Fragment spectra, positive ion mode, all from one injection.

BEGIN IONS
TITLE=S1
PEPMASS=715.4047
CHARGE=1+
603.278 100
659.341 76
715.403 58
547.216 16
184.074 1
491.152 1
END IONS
Losses from the precursor: C4H8 to 659.341. Ranked ion formulas (unconfirmed): C40H59O11+, score 0.44; C33H64O14P+, score 0.13. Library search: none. Retention time: 1864 s.

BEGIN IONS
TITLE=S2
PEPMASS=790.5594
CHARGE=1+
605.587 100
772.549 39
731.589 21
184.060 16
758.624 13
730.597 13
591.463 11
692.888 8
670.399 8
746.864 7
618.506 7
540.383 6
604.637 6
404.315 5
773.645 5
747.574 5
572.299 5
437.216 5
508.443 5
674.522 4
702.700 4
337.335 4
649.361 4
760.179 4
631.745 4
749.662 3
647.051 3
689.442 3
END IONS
Best ion formula, uncertain: C42H81NO10P+. (p = 0.55). Retention time: 1834 s.
Annotated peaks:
  772.549 C42H79NO9P+
  605.587 C40H77O3+
  591.463 C36H63O6+
  540.383 C30H55NO5P+
  404.315 C25H42NO3+
  184.060 C8H10NO4+

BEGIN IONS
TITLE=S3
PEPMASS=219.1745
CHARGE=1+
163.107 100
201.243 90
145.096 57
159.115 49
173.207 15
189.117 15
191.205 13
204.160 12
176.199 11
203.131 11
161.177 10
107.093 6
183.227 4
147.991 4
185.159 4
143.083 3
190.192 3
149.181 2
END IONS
Best ion formula, uncertain: C15H23O+. A better scan would help confirm this. Much of the strong signal is not assigned to this ion. Retention time: 1883 s.

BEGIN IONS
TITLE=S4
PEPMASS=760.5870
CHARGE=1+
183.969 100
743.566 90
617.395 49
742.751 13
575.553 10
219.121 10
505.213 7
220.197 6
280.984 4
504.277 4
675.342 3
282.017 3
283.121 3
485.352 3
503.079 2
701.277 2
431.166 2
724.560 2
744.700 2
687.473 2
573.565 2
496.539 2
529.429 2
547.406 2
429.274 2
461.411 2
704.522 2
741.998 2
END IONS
Ion formula C42H83NO8P+; adduct and structure open. A better scan would help confirm this. Much of the strong signal is not assigned to this ion. Retention time: 1826 s.

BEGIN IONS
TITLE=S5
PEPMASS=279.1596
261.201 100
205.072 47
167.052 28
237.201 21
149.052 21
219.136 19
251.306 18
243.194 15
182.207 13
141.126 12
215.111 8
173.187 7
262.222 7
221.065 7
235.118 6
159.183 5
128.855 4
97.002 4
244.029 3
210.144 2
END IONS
Ion formula C16H23O4+; adduct and structure open. A better scan would help confirm this. Much of the strong signal is not assigned to this ion. Retention time: 1862 s.

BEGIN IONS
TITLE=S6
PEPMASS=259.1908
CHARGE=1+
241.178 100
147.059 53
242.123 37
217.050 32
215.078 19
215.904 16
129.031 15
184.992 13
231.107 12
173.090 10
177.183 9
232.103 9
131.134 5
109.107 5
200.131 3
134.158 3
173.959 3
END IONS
Best ion formula, uncertain: C14H27O4+. This ion alone may not settle the call. Much of the strong signal is not assigned to this ion. Retention time: 1851 s.

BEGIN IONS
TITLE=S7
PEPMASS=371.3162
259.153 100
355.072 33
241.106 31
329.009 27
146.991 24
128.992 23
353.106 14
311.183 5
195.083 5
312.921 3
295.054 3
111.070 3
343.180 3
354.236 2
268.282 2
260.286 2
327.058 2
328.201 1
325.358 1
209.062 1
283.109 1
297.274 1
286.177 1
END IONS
Ion formula C22H43O4+; adduct and structure open. A better scan would help confirm this. Much of the strong signal is not assigned to this ion. Retention time: 1884 s.

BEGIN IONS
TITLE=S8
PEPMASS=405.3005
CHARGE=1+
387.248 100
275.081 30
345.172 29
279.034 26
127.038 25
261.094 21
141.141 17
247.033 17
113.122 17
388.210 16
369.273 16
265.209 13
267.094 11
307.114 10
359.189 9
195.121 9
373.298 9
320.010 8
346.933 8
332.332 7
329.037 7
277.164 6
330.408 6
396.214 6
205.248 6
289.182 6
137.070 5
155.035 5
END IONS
Ion formula C25H41O4+; adduct and structure open. A better scan would help confirm this. Much of the strong signal is not assigned to this ion. Retention time: 1869 s.

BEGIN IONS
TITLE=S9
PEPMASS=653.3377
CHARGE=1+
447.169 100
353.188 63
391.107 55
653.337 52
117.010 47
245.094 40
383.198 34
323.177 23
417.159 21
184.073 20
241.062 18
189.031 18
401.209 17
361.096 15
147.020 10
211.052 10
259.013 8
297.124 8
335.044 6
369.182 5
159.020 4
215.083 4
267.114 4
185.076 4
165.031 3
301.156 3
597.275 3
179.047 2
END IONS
Best ion formula, uncertain: C34H55O8P2+. (p = 0.57). Retention time: 1862 s.
Annotated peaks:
  653.337 C34H55O8P2+ (precursor)
  447.169 C20H33O7P2+
  417.159 C19H31O6P2+
  391.107 C16H25O7P2+
  383.198 C20H32O5P+
  369.182 C19H30O5P+
  361.096 C15H23O6P2+
  353.188 C19H30O4P+
  335.044 C12H17O7P2+
  323.177 C18H28O3P+
  297.124 C15H22O4P+
  259.013 C6H13O7P2+
  245.094 C11H18O4P+
  241.062 C11H14O4P+
  211.052 C10H12O3P+
  189.031 C7H10O4P+
  184.073 C9H12O4+•
  159.020 C6H8O3P+
  147.020 C5H8O3P+

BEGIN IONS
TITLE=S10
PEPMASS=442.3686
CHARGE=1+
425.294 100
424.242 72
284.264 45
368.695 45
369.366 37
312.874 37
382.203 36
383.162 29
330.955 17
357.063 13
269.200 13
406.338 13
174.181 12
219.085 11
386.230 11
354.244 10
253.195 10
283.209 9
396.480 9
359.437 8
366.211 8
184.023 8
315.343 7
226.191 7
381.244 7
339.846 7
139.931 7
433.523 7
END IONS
Best ion formula, uncertain: C29H48NO2+. A better scan would help confirm this. Much of the strong signal is not assigned to this ion. Retention time: 1882 s.

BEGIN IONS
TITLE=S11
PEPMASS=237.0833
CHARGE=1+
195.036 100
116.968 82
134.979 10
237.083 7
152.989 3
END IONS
Likely calcium adduct ion: CaC8H21O3S+. (p = 0.93). Retention time: 1826 s.

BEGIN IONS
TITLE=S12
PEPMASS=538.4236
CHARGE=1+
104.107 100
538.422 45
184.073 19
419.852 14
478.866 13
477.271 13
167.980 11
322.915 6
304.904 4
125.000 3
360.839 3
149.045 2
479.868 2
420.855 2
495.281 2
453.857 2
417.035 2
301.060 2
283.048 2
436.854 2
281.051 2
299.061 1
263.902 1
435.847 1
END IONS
By mass alone: 104.107 C5H14NO+. Commonly read as 104.107 (choline), though other structures fit. Ranked ion formulas (unconfirmed): C28H61NO6P+, score 0.32. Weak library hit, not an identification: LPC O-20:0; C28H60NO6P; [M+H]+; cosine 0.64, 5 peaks. Retention time: 1845 s.

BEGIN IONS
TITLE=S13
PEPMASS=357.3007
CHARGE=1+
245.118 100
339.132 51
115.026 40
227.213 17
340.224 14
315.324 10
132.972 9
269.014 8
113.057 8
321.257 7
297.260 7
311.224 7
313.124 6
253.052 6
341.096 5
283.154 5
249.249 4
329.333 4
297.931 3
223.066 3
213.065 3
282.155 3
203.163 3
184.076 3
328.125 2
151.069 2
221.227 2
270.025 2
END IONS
Best ion formula, uncertain: C21H41O4+. A better scan would help confirm this. Much of the strong signal is not assigned to this ion. Retention time: 1877 s.

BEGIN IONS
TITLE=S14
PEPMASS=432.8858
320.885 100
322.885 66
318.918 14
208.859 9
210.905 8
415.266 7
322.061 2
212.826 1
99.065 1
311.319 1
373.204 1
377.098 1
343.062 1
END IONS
Reads as inorganic or metal-containing ion. A better scan would help confirm this. (p = 0.78). Retention time: 1887 s.

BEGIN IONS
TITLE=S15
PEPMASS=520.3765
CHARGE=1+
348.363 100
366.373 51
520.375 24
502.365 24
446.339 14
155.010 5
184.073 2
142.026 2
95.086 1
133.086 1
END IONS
Probably LPC O-19:2, C27H54NO6P, as [M+H]+. (p = 0.81). Retention time: 1856 s.
Annotated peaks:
  520.375 C27H55NO6P+ (precursor)
  502.365 C27H53NO5P+
  446.339 C24H49NO4P+
  366.373 C24H48NO+
  348.363 C24H46N+
  155.010 C3H8O5P+

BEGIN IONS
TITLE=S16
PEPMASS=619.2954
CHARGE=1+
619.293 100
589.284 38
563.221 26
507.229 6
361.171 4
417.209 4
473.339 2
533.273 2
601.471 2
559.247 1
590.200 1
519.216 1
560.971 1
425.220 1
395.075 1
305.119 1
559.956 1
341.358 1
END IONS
Best ion formula, uncertain: C33H49O7P2+. This ion alone may not settle the call. (p = 0.56). Retention time: 1852 s.
Annotated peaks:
  619.293 C33H49O7P2+ (precursor)
  589.284 C32H47O6P2+

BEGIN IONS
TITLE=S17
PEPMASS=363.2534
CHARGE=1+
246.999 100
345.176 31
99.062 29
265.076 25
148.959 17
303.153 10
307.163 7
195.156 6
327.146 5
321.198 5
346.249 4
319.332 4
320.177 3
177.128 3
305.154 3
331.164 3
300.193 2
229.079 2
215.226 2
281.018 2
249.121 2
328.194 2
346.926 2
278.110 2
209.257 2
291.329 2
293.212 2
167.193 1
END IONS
Best ion formula, uncertain: C22H35O4+. Much of the strong signal is not assigned to this ion. Retention time: 1840 s.

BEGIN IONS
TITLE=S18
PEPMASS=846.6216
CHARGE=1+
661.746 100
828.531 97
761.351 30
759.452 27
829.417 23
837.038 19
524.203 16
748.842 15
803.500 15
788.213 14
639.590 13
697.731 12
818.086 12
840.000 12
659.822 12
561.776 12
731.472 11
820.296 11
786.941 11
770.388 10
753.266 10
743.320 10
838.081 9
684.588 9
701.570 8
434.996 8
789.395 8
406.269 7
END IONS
Best ion formula, uncertain: C46H89NO10P+. A better scan would help confirm this. Much of the strong signal is not assigned to this ion. Retention time: 1832 s.

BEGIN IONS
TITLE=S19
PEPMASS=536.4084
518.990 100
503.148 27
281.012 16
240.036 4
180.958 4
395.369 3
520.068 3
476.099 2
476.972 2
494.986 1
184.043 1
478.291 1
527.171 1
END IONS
Ion formula C28H59NO6P+; adduct and structure open. A better scan would help confirm this. Retention time: 1828 s.

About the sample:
Sample origin: Homo sapiens
Acquired on: LTQ Orbitrap Velos
Preparation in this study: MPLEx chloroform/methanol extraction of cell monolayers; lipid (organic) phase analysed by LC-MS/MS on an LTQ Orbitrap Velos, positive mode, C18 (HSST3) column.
Run details: extract: MPLEx chloroform/methanol, organic phase (lipids); strain: Calu-3; method: lipidomics LC-MS/MS, positive mode, C18 column, LTQ Orbitrap Velos; material: cultured lung cells, lipid extract; time: 36 h; treatment: mock infection
Dataset: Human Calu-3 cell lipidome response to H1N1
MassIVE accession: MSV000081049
